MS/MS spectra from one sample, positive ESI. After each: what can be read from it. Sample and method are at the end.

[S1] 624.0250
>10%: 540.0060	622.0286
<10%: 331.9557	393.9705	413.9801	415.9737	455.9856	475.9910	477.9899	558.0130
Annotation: Reads as inorganic or metal-containing ion. This scan alone may not settle the call. Estimated probability 0.67. Eluted at 279 s.

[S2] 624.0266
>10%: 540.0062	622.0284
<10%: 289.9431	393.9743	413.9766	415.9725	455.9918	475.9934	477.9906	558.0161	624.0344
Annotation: Reads as inorganic or metal-containing ion. This scan alone may not settle the call. Estimated probability 0.56. Eluted at 277 s.

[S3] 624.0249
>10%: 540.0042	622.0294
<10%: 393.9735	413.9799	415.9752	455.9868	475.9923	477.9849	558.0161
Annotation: Reads as inorganic or metal-containing ion. This scan alone may not settle the call. Estimated probability 0.64. Eluted at 271 s.

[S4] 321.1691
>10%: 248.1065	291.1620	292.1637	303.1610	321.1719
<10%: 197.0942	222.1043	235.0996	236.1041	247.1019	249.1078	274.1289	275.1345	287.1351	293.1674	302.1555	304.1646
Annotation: Reads as metal adduct ion. Estimated probability 0.63. Eluted at 211 s.

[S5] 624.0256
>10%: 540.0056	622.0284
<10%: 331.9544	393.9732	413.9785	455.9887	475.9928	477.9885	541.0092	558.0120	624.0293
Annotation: Reads as inorganic or metal-containing ion. This scan alone may not settle the call. Estimated probability 0.60. Eluted at 226 s.

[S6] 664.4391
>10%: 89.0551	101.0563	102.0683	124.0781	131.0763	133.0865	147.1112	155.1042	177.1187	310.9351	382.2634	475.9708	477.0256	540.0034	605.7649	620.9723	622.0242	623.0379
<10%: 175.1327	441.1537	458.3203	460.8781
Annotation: Ion formula probably C30H66NO14+. The call may need more than this one scan. Much of the strong signal is not assigned to this ion. Eluted at 262 s.

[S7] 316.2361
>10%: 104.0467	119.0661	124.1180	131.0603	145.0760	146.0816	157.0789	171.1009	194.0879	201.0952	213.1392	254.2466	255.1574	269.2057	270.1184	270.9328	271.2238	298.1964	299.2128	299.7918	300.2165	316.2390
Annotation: Ion formula C19H30N3O+; adduct and structure open. This scan alone may not settle the call. Much of the strong signal is not assigned to this ion. Eluted at 252 s.

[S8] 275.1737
>10%: 131.0618 [C8H7N2+ (C8H16O2 lost)]	132.0688	145.0767 [C9H9N2+ (C7H14O2 lost)]	229.1720 [C15H21N2+ (CH2O2 lost)]	257.1674 [C16H21N2O+ (H2O lost)]	258.1680	275.1758 [C16H23N2O2+ (precursor)]
<10%: 48.9450	133.0762 [C8H9N2+ (C8H14O2 lost)]	146.0828	159.0954	167.1091	171.0980	172.1019	173.1113	201.1460	204.1380	230.1745	239.1227	257.0253	259.1774	260.2149
Annotation: [M+H]+ of C16H22N2O2; best candidate, uncertain: 9-(1H-benzimidazol-2-yl)nonanoic acid, O=C(O)CCCCCCCCc1nc2ccccc2[nH]1. Estimated probability 0.70. Eluted at 222 s.
Chance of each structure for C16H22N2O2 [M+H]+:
- 0.70 9-(1H-benzimidazol-2-yl)nonanoic acid, O=C(O)CCCCCCCCc1nc2ccccc2[nH]1
- 0.30 not listed

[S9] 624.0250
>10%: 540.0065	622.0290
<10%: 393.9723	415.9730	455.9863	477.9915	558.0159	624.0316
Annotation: Reads as inorganic or metal-containing ion. This scan alone may not settle the call. Estimated probability 0.64. Eluted at 214 s.

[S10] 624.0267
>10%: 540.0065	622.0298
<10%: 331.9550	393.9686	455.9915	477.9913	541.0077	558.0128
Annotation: Reads as inorganic or metal-containing ion. This scan alone may not settle the call. Estimated probability 0.61. Eluted at 251 s.

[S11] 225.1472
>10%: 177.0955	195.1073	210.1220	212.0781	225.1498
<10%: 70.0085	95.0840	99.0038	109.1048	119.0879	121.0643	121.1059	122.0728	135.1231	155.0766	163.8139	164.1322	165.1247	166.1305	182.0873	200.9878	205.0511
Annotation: Ion formula probably C13H21O3+. This scan alone may not settle the call. Eluted at 333 s.

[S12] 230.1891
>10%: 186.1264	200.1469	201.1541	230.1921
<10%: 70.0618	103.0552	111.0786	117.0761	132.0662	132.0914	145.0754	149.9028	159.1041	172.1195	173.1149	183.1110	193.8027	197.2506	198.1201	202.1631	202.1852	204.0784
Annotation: Ion formula probably C16H24N+. This scan alone may not settle the call. Eluted at 250 s.

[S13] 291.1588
>10%: 248.1066	291.1610 [C18H19N4+ (precursor)]
<10%: 107.0169	107.9611	133.0759 [C8H9N2+ (C10H10N2 lost)]	143.0573	143.0918	160.1038	195.0928 [C13H11N2+ (C5H8N2 lost)]	210.1017 [C13H12N3+ (C5H7N lost)]	211.1002 [C12H11N4+ (C6H8 lost)]	220.0768	222.0873	232.0934	235.1020	246.1106	247.0989 [C15H11N4+ (C3H8 lost)]	249.1093	263.1342	264.1311	265.1605	274.1341 [C18H16N3+ (NH3 lost)]
Annotation: C18H19N4+; most likely C18H18N4 as [M+H]+. No structure assigned. This scan alone may not settle the call. Estimated probability 0.71. Eluted at 234 s.
Chance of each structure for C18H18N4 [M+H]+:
- 0.19 spiro[1,3-dihydroimidazo[4,5-b]phenazine-2,1'-cyclohexane], c1ccc2nc3cc4c(cc3nc2c1)NC1(CCCCC1)N4
- 0.81 not listed

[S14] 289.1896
>10%: 131.0609 [C8H7N2+ (C9H18O2 lost)]	132.0695	133.0764 [C8H9N2+ (C9H16O2 lost)]	145.0817	159.0991	171.0854	184.1696 [C11H22NO+ (C6H3NO lost)]	229.1735	243.1919	244.1909	247.1002	248.1029	271.1807 [C17H23N2O+ (H2O lost)]	272.1794	289.1898 [C17H25N2O2+ (precursor)]
<10%: 56.0359	167.1547 [C10H19N2+ (C7H6O2 lost)]	184.0864	187.1097 [C13H15O+ (C4H10N2O lost)]	223.1403	253.1635	271.2275
Annotation: Ion formula probably C17H25N2O2+. Estimated probability 0.57. Eluted at 241 s.

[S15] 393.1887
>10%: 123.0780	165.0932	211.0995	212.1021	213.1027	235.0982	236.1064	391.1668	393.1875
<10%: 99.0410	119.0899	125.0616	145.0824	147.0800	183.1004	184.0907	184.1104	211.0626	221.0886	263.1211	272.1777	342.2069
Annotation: Ion formula probably C21H29O7+. This scan alone may not settle the call. Much of the strong signal is not assigned to this ion. Eluted at 211 s.

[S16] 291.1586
>10%: 248.1072	291.1628 [C18H19N4+ (precursor)]
<10%: 195.0804	196.0906	208.0848	209.0955	221.0842 [C13H9N4+ (C5H10 lost)]	222.0895	223.1151	232.0860	233.0917	234.0888	235.0975 [C14H11N4+ (C4H8 lost)]	236.1047	246.1051 [C16H12N3+ (C2H7N lost)]	247.0991 [C15H11N4+ (C3H8 lost)]	249.1095	250.1153	262.1205	272.1190	274.1350 [C18H16N3+ (NH3 lost)]	275.1415
Annotation: C18H19N4+; most likely C18H18N4 as [M+H]+. No structure assigned. Estimated probability 0.74. Eluted at 233 s.
Chance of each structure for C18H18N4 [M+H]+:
- 0.23 spiro[1,3-dihydroimidazo[4,5-b]phenazine-2,1'-cyclohexane], c1ccc2nc3cc4c(cc3nc2c1)NC1(CCCCC1)N4
- 0.77 not listed

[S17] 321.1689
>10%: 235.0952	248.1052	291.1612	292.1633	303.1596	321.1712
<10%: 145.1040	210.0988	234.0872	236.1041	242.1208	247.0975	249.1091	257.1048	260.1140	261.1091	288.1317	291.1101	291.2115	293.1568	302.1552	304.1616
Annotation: Reads as metal adduct ion. Estimated probability 0.63. Eluted at 212 s.

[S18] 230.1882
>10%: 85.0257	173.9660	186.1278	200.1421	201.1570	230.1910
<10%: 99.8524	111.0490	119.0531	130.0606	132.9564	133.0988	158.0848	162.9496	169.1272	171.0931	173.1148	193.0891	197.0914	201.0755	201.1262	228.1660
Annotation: Ion formula probably C16H24N+. This scan alone may not settle the call. Eluted at 251 s.

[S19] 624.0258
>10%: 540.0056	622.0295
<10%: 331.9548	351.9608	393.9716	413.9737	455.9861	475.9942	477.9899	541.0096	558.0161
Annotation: Reads as inorganic or metal-containing ion. This scan alone may not settle the call. Estimated probability 0.51. Eluted at 274 s.

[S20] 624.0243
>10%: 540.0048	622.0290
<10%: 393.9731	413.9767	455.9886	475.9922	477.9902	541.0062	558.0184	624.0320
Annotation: Reads as inorganic or metal-containing ion. This scan alone may not settle the call. Estimated probability 0.61. Eluted at 239 s.

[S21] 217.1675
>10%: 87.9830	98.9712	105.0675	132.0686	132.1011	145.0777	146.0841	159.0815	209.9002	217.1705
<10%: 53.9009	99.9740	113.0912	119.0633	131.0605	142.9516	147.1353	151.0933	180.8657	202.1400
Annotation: Ion formula C14H21N2+; adduct and structure open. This scan alone may not settle the call. Eluted at 257 s.

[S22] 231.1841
>10%: 108.0417	119.0581	131.0588 [C8H7N2+ (C7H16 lost)]	132.0683	133.0704	135.0907 [C8H11N2+ (C7H12 lost)]	145.0764 [C9H9N2+ (C6H14 lost)]	146.0834	201.1487	203.1541 [C13H19N2+ (C2H4 lost)]	231.1871 [C15H23N2+ (precursor)]
<10%: 47.0437	87.9457	107.0313	118.0616	131.9907	137.0973	159.0925 [C10H11N2+ (C5H12 lost)]	179.1155	204.1574	214.0953	227.0469
Annotation: Ion formula probably C15H23N2+. Estimated probability 0.57. Eluted at 283 s.
Chance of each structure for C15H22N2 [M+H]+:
- 0.37 2-octyl-1H-benzimidazole, CCCCCCCCc1nc2ccccc2[nH]1
- 0.63 not listed

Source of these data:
MS platform: impact
This injection: material: sea surface water; extract: C18 solid-phase filter; method: injection 20 uL
Study: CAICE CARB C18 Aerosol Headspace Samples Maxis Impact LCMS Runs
Keywords: CAICE
